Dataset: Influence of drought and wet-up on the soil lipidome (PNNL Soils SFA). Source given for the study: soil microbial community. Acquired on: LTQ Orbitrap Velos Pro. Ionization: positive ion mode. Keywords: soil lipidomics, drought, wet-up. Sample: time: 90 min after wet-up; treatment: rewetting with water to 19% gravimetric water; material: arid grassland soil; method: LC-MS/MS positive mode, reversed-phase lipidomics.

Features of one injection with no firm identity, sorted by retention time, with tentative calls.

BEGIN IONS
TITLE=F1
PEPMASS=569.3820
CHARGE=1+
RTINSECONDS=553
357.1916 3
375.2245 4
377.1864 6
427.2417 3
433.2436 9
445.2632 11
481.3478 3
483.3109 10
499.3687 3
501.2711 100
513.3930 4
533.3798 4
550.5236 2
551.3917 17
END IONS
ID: Ion formula C35H53O6+; adduct and structure open. A better scan would help confirm this. Much of the strong signal is not assigned to this ion.

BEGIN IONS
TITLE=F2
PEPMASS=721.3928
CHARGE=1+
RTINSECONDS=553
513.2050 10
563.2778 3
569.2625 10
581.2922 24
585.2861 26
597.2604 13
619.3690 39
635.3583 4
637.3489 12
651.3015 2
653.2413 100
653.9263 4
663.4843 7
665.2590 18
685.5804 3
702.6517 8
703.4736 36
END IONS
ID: Ion formula probably C43H53N4O6+. Much of the strong signal is not assigned to this ion.

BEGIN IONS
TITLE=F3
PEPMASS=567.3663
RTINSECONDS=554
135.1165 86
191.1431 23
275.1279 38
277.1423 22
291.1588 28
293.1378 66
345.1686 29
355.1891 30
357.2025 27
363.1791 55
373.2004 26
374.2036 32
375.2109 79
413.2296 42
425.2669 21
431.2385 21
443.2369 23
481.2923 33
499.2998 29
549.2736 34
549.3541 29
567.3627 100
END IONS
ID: Ion formula probably C35H51O6+. Estimated probability 0.54.
Peak assignments: 567.3627 = C35H51O6+ precursor; 549.3541 = C35H49O5+ (H2O lost); 481.2923 = C30H41O5+ (C5H10O lost); 425.2669 = C27H37O4+ (C8H14O2 lost); 413.2296 = C25H33O5+ (C10H18O lost); 373.2004 = C22H29O5+ (C13H22O lost); 363.1791 = C20H27O6+; 355.1891 = C22H27O4+; 345.1686 = C20H25O5+; 293.1378 = C16H21O5+; 291.1588 = C17H23O4+; 277.1423 = C16H21O4+; 275.1279 = C16H19O4+; 191.1431 = C13H19O+; 135.1165 = C10H15+
